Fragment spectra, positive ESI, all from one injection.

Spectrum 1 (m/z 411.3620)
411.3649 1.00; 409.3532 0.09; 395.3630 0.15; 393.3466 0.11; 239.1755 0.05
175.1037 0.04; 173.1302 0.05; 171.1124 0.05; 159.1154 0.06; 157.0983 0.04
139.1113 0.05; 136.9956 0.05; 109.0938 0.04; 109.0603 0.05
Best ion formula, uncertain: C29H47O+. A better scan would help confirm this. Eluted at 377 s.

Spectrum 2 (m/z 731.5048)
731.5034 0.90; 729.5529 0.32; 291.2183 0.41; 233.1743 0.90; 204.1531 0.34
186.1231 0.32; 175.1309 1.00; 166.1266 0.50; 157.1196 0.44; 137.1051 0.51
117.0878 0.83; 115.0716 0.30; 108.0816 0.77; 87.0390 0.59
Best ion formula, uncertain: C41H73NaO7P+. This ion alone may not settle the call. Eluted at 368 s.

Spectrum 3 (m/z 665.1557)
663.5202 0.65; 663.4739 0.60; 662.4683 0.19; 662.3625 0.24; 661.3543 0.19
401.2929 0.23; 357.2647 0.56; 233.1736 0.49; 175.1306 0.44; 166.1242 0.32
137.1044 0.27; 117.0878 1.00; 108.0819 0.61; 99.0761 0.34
By mass alone: 108.0819 C7H10N+. Eluted at 376 s.

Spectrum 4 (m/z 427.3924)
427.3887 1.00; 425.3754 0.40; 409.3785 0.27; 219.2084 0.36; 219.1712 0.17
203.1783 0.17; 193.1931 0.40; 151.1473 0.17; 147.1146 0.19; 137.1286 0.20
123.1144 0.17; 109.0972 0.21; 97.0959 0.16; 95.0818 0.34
Neutral losses: H2O to 409.3785. Main product ions: 409.3785 C30H49+, 219.2084 C16H27+, 193.1931 C14H25+, 147.1146 C11H15+. The ion is C30H51O+. Eluted at 397 s.

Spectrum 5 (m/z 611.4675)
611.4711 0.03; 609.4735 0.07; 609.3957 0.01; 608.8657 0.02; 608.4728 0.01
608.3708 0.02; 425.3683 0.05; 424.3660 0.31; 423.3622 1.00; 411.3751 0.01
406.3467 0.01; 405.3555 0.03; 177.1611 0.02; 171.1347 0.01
Likely formula C39H62O5 ([M+H]+, ion C39H63O5+). Eluted at 374 s.

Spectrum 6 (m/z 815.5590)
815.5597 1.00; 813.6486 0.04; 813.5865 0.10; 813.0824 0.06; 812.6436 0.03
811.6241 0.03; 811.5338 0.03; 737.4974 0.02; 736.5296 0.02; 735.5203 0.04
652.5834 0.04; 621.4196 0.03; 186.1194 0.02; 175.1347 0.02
Best ion formula, uncertain: C46H81NaO8P+. This ion alone may not settle the call. Eluted at 381 s.

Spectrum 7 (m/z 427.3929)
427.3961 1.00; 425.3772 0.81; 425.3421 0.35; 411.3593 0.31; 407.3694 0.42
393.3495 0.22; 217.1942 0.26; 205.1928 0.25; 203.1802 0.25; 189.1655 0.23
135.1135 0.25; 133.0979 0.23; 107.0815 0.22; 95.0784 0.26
Fragment formulas: 411.3593 C29H47O+, 217.1942 C16H25+, 205.1928 C15H25+, 203.1802 C15H23+. Likely formula C30H50O ([M+H]+, ion C30H51O+). Eluted at 370 s.

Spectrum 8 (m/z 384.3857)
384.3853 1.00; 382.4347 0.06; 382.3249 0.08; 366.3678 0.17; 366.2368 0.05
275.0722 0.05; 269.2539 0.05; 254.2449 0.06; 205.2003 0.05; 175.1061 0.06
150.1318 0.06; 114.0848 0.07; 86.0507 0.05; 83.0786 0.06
Best ion formula, uncertain: C24H50NO2+. A better scan would help confirm this. Eluted at 384 s.

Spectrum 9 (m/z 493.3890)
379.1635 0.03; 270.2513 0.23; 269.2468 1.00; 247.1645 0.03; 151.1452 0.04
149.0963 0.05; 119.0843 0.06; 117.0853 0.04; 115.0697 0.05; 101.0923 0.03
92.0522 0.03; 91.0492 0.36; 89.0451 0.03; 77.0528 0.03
Likely formula C30H52O5 ([M+H]+, ion C30H53O5+). Eluted at 385 s.
Possible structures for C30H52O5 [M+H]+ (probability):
2-[2-(2-phenylmethoxypropoxy)propoxy]propyl tetradecanoate, CCCCCCCCCCCCCC(=O)OCC(C)OCC(C)OCC(C)OCc1ccccc1, p=0.48
none of these, p=0.52

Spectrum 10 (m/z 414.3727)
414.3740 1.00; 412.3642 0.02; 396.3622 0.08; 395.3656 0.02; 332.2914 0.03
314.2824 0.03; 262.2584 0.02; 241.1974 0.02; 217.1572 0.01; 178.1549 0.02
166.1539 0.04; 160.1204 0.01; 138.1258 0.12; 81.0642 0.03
Neutral losses: H2O to 396.3622. Fragments: 396.3622 C28H46N+, 332.2914 C22H38NO+, 314.2824 C22H36N+, 138.1258 C9H16N+. Best ion formula, uncertain: C28H48NO+. Eluted at 400 s.

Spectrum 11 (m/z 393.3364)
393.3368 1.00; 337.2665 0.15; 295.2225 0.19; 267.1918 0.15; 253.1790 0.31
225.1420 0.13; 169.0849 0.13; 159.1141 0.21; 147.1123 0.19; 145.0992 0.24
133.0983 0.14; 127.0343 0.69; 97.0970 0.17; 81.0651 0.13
No confident match or formula. Eluted at 374 s.

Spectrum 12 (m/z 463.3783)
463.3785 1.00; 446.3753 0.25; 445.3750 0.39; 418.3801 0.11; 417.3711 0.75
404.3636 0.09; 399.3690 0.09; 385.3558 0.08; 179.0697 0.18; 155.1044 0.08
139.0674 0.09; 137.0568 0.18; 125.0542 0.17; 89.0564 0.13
Neutral losses: CH2O2 to 417.3711. Assigned ions: 417.3711 C28H49O2+, 179.0697 C10H11O3+, 155.1044 C9H15O2+. Best ion formula, uncertain: C29H51O4+. Eluted at 385 s.

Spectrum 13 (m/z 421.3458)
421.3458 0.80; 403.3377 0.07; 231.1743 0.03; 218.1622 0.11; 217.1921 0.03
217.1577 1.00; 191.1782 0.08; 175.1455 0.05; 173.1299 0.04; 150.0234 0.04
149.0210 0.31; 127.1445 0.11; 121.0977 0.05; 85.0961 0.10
Best ion formula, uncertain: C30H45O+. A better scan would help confirm this. Eluted at 371 s.
Possible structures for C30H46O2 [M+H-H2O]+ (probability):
CC(C)C1C(O)CC2(C)CCC3(C)C(=CCC4C5(C)C=CC(=O)C(C)(C)C5CCC43C)C12, p=0.10
none of these, p=0.90

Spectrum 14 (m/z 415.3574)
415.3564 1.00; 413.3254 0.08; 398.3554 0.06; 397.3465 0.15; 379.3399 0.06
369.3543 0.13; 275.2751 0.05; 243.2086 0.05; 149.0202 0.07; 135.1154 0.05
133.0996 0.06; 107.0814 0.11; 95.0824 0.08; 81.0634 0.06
Neutral losses: H2O to 397.3465. Assigned ions: 397.3465 C28H45O+, 133.0996 C10H13+. Best ion formula, uncertain: C28H47O2+. Eluted at 367 s.

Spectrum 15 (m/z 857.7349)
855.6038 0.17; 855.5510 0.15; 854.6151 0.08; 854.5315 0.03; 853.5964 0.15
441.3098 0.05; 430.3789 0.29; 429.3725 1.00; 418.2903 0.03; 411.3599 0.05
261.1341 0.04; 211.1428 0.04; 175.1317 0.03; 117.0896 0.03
Best ion formula, uncertain: C58H97O4+. A better scan would help confirm this. Eluted at 368 s.

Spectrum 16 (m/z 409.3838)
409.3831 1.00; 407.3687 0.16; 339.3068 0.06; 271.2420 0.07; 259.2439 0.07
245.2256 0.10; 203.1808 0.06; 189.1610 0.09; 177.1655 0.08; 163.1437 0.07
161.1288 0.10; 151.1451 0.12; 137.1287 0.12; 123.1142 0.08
Best ion formula, uncertain: C30H49+. A better scan would help confirm this. Eluted at 394 s.

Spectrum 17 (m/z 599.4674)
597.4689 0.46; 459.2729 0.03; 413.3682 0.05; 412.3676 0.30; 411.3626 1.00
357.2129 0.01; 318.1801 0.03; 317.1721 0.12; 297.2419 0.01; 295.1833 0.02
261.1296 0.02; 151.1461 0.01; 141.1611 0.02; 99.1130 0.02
Likely formula C38H62O5 ([M+H]+, ion C38H63O5+). Eluted at 397 s.
Possible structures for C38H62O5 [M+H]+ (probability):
CCC(CCC(C)C1CCC2C3C(=O)C=C4CC(OC(=O)CCCCCCCC(=O)O)CCC4(C)C3CCC12C)C(C)C (in silico), p=0.15
none of these, p=0.85

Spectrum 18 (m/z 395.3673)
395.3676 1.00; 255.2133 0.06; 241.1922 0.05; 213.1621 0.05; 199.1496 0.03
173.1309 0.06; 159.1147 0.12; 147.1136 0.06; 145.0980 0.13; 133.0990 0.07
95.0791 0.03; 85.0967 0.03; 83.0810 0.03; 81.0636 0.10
Best ion formula, uncertain: C29H47+. A better scan would help confirm this. Eluted at 393 s.

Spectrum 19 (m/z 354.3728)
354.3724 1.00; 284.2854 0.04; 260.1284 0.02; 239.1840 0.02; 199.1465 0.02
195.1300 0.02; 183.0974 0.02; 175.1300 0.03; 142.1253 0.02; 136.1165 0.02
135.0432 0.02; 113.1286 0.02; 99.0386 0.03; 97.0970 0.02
Best ion formula, uncertain: C23H48NO+. A better scan would help confirm this. Eluted at 370 s.

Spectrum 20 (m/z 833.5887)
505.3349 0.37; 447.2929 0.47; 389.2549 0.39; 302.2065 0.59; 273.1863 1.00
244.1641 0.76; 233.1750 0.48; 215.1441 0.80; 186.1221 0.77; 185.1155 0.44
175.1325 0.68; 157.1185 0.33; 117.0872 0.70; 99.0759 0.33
A weak lead: PC 40:7, C48H82NO8P, [M+H]+. The selected precursor is its M+1 isotope peak. Eluted at 391 s.

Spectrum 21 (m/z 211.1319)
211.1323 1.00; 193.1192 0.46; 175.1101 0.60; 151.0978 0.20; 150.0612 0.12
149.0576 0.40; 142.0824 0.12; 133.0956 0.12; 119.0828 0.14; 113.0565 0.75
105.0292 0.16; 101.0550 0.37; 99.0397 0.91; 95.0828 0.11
Neutral losses: H2O to 193.1192, 2 H2O to 175.1101. The ion is C12H19O3+. A better scan would help confirm this. Much of the strong signal is not assigned to this ion. Eluted at 375 s.

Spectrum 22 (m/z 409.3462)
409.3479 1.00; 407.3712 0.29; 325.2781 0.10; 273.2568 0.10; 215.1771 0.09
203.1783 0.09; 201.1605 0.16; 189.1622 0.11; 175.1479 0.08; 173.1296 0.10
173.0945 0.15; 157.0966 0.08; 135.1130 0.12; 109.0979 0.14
Best ion formula, uncertain: C29H45O+. May be an in-source fragment. Eluted at 397 s.

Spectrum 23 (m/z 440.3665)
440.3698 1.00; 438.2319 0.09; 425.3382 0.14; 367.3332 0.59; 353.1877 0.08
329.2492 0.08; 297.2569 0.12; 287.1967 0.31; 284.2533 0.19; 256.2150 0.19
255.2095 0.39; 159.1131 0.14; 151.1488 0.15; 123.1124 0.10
By mass alone: 151.1488 C11H19+. Eluted at 391 s.

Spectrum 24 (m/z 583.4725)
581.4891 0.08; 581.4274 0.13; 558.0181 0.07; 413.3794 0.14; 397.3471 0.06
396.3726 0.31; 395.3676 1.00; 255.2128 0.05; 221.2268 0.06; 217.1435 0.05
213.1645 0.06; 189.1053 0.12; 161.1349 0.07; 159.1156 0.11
Best ion formula, uncertain: C38H63O4+. A better scan would help confirm this. Eluted at 378 s.

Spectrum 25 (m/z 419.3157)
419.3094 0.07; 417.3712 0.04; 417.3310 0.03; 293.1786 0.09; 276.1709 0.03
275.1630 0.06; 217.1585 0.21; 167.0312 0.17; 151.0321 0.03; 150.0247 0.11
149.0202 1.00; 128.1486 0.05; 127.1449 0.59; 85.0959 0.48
The ion is C26H43O4+. A better scan would help confirm this. Much of the strong signal is not assigned to this ion. Eluted at 370 s.

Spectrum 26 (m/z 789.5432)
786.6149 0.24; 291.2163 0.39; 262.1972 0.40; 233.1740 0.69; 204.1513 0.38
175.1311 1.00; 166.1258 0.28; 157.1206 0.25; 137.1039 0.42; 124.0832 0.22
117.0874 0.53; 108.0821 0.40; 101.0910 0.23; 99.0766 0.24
Best ion formula, uncertain: C46H78O8P+. This ion alone may not settle the call. Much of the strong signal is not assigned to this ion. Eluted at 386 s.

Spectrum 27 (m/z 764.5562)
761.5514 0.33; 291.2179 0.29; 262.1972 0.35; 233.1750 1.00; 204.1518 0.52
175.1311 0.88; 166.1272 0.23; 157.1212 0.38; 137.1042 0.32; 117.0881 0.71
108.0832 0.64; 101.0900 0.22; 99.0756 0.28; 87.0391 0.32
Best ion formula, uncertain: C42H79NNaO9+. This ion alone may not settle the call. Eluted at 370 s.

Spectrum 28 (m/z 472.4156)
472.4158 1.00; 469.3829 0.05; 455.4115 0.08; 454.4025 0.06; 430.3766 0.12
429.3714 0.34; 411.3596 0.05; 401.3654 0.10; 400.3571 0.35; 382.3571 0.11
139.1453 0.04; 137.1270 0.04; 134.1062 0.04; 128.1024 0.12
Neutral losses: H2O to 454.4025. Tentative formulas, best first: C31H54NO2+ (60% of fragment height). Top candidate: [M+H]+ of C31H53NO2. Assuming C31H54NO2+: fragment formulas: 454.4025 C31H52NO+, 429.3714 C29H49O2+, 411.3596 C29H47O+, 400.3571 C27H46NO+. Eluted at 381 s.

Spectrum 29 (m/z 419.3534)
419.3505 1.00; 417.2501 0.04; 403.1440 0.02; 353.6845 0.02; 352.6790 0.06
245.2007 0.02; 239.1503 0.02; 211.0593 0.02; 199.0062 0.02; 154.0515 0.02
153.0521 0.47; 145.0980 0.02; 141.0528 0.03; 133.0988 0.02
Best ion formula, uncertain: C27H47O3+. A better scan would help confirm this. Eluted at 385 s.

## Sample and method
Organism: Homo sapiens
Instrument: maXis
Study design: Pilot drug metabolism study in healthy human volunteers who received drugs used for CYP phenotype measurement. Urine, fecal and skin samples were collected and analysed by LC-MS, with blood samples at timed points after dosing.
Clinical group: healthy
Material: skin
Project: DrugMetabolism
Tags: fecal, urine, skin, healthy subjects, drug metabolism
